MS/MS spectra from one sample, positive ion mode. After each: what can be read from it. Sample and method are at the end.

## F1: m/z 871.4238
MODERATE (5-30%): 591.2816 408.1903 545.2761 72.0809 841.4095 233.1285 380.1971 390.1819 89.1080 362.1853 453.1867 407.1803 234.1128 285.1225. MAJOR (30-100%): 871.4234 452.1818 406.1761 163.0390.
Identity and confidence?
Small ions: 89.1080 C4H13N2+, 72.0809 C4H10N+. No confident formula. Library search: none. Energy setting: 27.5.

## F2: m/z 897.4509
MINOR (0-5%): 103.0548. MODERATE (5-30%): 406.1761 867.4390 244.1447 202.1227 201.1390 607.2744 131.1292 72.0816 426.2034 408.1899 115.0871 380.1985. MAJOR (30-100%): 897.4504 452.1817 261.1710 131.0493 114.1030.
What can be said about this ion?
Small ions: 131.1292 C5H15N4+, 115.0871 C5H11N2O+, 114.1030 C5H12N3+, 103.0548 C8H7+. No confident formula. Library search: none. Energy setting: 27.5.

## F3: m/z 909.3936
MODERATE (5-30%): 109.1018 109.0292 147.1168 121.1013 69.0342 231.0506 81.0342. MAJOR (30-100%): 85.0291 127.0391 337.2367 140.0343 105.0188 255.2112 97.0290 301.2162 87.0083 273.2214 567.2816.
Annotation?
Small ions: 147.1168 C11H15+, 140.0343 C6H6NO3+, 127.0391 C6H7O3+, 121.1013 C9H13+, 109.1018 C8H13+, 109.0292 C6H5O2+, 105.0188 C3H5O4+, 97.0290 C5H5O2+, 87.0083 C3H3O3+, 85.0291 C4H5O2+, 69.0342 C4H5O+. No confident formula. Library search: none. Energy setting: 27.5.

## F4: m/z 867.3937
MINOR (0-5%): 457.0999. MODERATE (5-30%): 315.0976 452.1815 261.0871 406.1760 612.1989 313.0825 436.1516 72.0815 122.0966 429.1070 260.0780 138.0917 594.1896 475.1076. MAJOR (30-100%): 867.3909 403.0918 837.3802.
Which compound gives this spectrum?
Small ions: 138.0917 C8H12NO+, 122.0966 C8H12N+, 72.0815 C4H10N+. No confident formula. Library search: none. Energy setting: 27.5.

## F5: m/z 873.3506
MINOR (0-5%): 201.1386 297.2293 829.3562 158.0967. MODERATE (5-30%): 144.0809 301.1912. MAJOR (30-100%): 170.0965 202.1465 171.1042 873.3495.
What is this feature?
Small ions: 170.0965 C12H12N+, 144.0809 C10H10N+. No confident formula. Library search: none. Energy setting: 27.5.

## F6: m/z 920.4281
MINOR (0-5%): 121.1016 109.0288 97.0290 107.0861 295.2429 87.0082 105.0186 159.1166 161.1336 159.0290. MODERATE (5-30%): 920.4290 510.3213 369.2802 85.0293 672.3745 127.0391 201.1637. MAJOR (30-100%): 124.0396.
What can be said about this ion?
Small ions: 127.0391 C6H7O3+, 124.0396 C6H6NO2+. No confident formula. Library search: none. Energy setting: 27.5.

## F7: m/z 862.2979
MINOR (0-5%): 85.0290 [C4H5O2+] 161.0599 127.0392 97.0289 423.1281 441.1399 109.0289 181.0853 319.1171 133.0650 301.1059 81.0342 253.1066 87.0082 69.0344. MODERATE (5-30%): 211.0964 [C11H15O4+] 193.0861 [C11H13O3+]. MAJOR (30-100%): 167.0703 [C9H11O3+].
Identity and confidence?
Ion formula probably C37H52NO22+. (p = 0.61). Energy setting: 27.5.

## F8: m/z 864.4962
MODERATE (5-30%): 127.0391 [C6H7O3+] 415.2338 [C21H35O8+] 220.1298 558.1259 85.0576 78.0733 172.1576 156.8048 193.1799. MAJOR (30-100%): 85.0654 [C5H9O+] 313.1648 [C16H25O6+].
Identity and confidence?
Ion formula probably C42H74NO17+. (p = 0.63). Energy setting: 27.5.
Candidates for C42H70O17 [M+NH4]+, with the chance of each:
CC(C)CC(=O)OCC1OC(OC2(COC(=O)CC(C)C)OC(COC(=O)CC(C)C)C(OC(=O)CC(C)C)C2OC(=O)CC(C)C)C(O)C(OC(=O)CC(C)C)C1O 20%
CCC(C)C(=O)OCC1(OC2OC(CO)C(OC(=O)CC(C)C)C(O)C2OC(=O)CC(C)C)OC(COC(=O)CC(C)C)C(OC(=O)C(C)CC)C1OC(=O)CC(C)C 6%
CC(C)CC(=O)OCC1OC(COC(=O)CC(C)C)(OC2OC(CO)C(O)C(OC(=O)CC(C)C)C2OC(=O)CC(C)C)C(OC(=O)CC(C)C)C1OC(=O)CC(C)C 5%
CCC(C)C(=O)OCC1(OC2OC(COC(=O)CC(C)C)C(O)C(O)C2OC(=O)CC(C)C)OC(COC(=O)CC(C)C)C(OC(=O)C(C)CC)C1OC(=O)CC(C)C 5%
CC(C)CC(=O)OCC1OC(OC2(COC(=O)CC(C)C)OC(COC(=O)CC(C)C)C(OC(=O)CC(C)C)C2OC(=O)CC(C)C)C(OC(=O)CC(C)C)C(O)C1O 5%
not listed 59%

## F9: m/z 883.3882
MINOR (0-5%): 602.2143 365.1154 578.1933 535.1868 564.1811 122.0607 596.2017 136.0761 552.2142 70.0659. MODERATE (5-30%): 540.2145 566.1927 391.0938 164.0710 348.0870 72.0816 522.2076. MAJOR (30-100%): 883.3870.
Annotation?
Small ions: 136.0761 C8H10NO+, 122.0607 C7H8NO+. No confident formula. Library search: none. Energy setting: 27.5.

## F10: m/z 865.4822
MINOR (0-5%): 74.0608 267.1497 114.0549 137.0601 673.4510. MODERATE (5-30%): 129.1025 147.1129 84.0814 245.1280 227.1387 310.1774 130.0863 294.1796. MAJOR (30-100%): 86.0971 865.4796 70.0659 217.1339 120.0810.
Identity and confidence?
Small ions: 147.1129 C6H15N2O2+, 130.0863 C6H12NO2+, 129.1025 C6H13N2O+, 120.0810 C8H10N+, 86.0971 C5H12N+, 84.0814 C5H10N+. No confident formula. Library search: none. Energy setting: 27.5.

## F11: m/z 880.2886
MINOR (0-5%): 81.0343 [C5H5O+] 99.0445 117.0333 289.0930 303.0869 290.3520 85.0291 454.4125 802.3902 99.8965 135.9872. MODERATE (5-30%): 109.0288 [C6H5O2+] 145.0287 [C9H5O2+] 169.0496 [C8H9O4+] 127.0391 [C6H7O3+] 345.0975 [C18H17O7+]. MAJOR (30-100%): 177.0547 [C10H9O3+] 557.1664 [C28H29O12+].
Which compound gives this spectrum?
Tentatively COc1cc(C=CC(=O)OCC2OC(COC(C)=O)(OC3OC(COC(C)=O)C(O)C(OC(C)=O)C3OC(C)=O)C(OC(=O)C=Cc3ccc(O)c(OC)c3)C2O)ccc1O or a related isomer (C40H46O21, [M+NH4]+). Likely class: Carboxylic acids and derivatives. (p = 0.53). Energy setting: 27.5.
Candidates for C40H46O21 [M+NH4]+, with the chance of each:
COc1cc(C=CC(=O)OCC2OC(COC(C)=O)(OC3OC(COC(C)=O)C(OC(C)=O)C(O)C3OC(C)=O)C(OC(=O)C=Cc3ccc(O)c(OC)c3)C2O)ccc1O 30%
COc1cc(C=CC(=O)OCC2OC(COC(C)=O)(OC3OC(COC(C)=O)C(O)C(OC(C)=O)C3OC(C)=O)C(OC(=O)C=Cc3ccc(O)c(OC)c3)C2O)ccc1O 19%
COc1cc(C=CC(=O)OCC2OC(COC(C)=O)(OC3OC(COC(C)=O)C(OC(C)=O)C(OC(C)=O)C3O)C(OC(=O)C=Cc3ccc(O)c(OC)c3)C2O)ccc1O 9%
not listed 42%

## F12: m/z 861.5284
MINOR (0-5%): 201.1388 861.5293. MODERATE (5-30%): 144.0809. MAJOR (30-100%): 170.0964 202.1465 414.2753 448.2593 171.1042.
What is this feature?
Small ions: 170.0964 C12H12N+, 144.0809 C10H10N+. No confident formula. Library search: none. Energy setting: 27.5.

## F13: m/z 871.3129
MODERATE (5-30%): 349.0704 [C20H13O6+] 98.0605 [C5H8NO+] 72.0816 [C4H10N+] 115.0870 [C5H11N2O+] 709.2604 [C36H41N2O13+ loss of C6H10O5] 459.1079 [C26H19O8+] 413.1915 341.0656 [C18H13O7+] 137.0235 [C7H5O3+] 114.0917 [C6H12NO+] 323.0557 [C18H11O6+] 89.1078 [C4H13N2+]. MAJOR (30-100%): 163.0390 [C9H7O3+] 871.3127 [C42H51N2O18+ precursor] 417.0970 [C24H17O7+] 297.0757 [C17H13O5+] 323.0907 251.1389 [C13H19N2O3+].
Annotation?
Ion formula probably C42H51N2O18+. (p = 0.58). Energy setting: 27.5.

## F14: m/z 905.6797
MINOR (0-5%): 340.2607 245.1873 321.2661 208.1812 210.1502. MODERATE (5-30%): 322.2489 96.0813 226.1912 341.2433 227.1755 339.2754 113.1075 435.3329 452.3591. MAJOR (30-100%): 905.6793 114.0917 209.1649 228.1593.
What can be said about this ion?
Small ions: 114.0917 C6H12NO+, 113.1075 C6H13N2+, 96.0813 C6H10N+. No confident formula. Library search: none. Energy setting: 27.5.

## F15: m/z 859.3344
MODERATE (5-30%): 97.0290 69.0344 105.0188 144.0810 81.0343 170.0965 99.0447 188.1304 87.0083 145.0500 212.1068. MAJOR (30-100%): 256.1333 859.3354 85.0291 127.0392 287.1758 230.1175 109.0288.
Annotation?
Small ions: 170.0965 C12H12N+, 145.0500 C6H9O4+, 144.0810 C10H10N+, 127.0392 C6H7O3+, 109.0288 C6H5O2+, 105.0188 C3H5O4+, 99.0447 C5H7O2+, 97.0290 C5H5O2+, 87.0083 C3H3O3+, 85.0291 C4H5O2+. No confident formula. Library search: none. Energy setting: 27.5.

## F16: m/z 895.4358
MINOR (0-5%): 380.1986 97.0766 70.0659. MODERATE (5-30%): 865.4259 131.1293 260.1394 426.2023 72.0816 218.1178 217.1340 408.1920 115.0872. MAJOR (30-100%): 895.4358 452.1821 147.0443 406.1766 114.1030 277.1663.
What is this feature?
Losses from the precursor: CH2O to 865.4259. Small ions: 131.1293 C5H15N4+, 115.0872 C5H11N2O+, 114.1030 C5H12N3+. No confident formula. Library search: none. Energy setting: 27.5.

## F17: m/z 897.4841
MINOR (0-5%): 97.0292 [C5H5O2+] 95.0861 [C7H11+] 69.0343 [C4H5O+] 177.1276 [C12H17O+] 69.0708 [C5H9+] 133.1014 [C10H13+] 105.0704 [C8H9+] 131.0857 [C10H11+]. MODERATE (5-30%): 71.0500 [C4H7O+] 213.1637 [C16H21+] 81.0706 [C6H9+] 157.1015 [C12H13+] 111.0445 [C6H7O2+] 129.0549 [C6H9O3+] 127.0394 [C6H7O3+] 145.1015 [C11H13+]. MAJOR (30-100%): 897.4849 [C46H73O17+ precursor] 85.0292 [C4H5O2+].
Identity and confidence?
Ion C46H73O17+, likely [M+H]+ of C46H72O17; structure open. Likely class: Steroids and steroid derivatives. (p = 0.82). Energy setting: 27.5.
Candidates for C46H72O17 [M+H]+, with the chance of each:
CC(=O)OCC1OC(OC2C(CO)OC(OC3CCC4(C)C(=CCC5C4CCC4(C)C5CC5OC6(CCC(C)CO6)C(C)C54)C3)C(OC3OC(C)C(O)C(O)C3O)C2O)C(O)C1O 30%
CC(=O)OC1C(OCC2OC(OC3CCC4(C)C(=CCC5C4CCC4(C)C5CC5OC6(CCC(C)CO6)C(C)C54)C3)C(OC3OC(C)C(O)C(O)C3O)C(O)C2O)OC(CO)C1O 17%
not listed 53%

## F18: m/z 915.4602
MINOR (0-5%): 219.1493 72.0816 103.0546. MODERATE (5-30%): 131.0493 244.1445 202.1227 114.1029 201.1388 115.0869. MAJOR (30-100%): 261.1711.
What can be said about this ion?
Small ions: 115.0869 C5H11N2O+, 114.1029 C5H12N3+. No confident formula. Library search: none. Energy setting: 27.5.

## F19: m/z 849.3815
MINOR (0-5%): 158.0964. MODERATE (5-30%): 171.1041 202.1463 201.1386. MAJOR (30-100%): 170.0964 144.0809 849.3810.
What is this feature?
Small ions: 170.0964 C12H12N+, 144.0809 C10H10N+. No confident formula. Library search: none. Energy setting: 27.5.

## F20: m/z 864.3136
MINOR (0-5%): 85.0292 [C4H5O2+] 127.0393 423.1307 161.0595 441.1396 109.0288 181.0856 97.0289 235.0970 319.1182 133.0651 209.0808 253.1063 81.0341 105.0188. MODERATE (5-30%): 211.0966 [C11H15O4+] 193.0862 [C11H13O3+]. MAJOR (30-100%): 167.0704 [C9H11O3+].
Best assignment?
Ion formula probably C37H54NO22+. (p = 0.76). Energy setting: 27.5.

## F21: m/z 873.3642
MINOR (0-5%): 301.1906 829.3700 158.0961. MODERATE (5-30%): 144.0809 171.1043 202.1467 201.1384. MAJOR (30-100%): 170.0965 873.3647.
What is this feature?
Small ions: 170.0965 C12H12N+, 144.0809 C10H10N+. No confident formula. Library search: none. Energy setting: 27.5.

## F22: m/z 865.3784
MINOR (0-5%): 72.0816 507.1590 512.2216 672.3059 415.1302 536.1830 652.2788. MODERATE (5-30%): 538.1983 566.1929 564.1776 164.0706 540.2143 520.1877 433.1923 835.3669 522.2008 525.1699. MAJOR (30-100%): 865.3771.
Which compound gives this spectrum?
The ion at 433.1923 would be the monomer if this is a proton-bound dimer. Losses from the precursor: CH2O to 835.3669. No confident formula. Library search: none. Energy setting: 27.5.

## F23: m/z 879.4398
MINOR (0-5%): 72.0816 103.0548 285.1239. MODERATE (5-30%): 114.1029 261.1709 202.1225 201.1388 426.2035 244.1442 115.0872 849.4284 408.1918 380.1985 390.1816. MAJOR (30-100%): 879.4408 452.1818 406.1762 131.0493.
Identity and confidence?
Losses from the precursor: CH2O to 849.4284. Small ions: 115.0872 C5H11N2O+, 114.1029 C5H12N3+. No confident formula. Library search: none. Energy setting: 27.5.

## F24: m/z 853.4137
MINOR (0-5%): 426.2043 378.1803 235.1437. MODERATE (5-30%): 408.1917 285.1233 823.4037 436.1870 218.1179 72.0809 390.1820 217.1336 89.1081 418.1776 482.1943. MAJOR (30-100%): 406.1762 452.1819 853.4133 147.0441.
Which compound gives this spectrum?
Losses from the precursor: CH2O to 823.4037. Small ions: 72.0809 C4H10N+. No confident formula. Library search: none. Energy setting: 27.5.

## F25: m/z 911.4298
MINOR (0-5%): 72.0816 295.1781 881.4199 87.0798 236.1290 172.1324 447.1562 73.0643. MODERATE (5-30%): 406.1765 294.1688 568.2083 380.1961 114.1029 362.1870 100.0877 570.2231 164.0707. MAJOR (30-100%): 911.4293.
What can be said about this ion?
Losses from the precursor: CH2O to 881.4199. Small ions: 114.1029 C5H12N3+. No confident formula. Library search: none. Energy setting: 27.5.

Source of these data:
Species named by the depositors: Selaginella moellendorffii
Acquired on: Q Exactive
Dataset: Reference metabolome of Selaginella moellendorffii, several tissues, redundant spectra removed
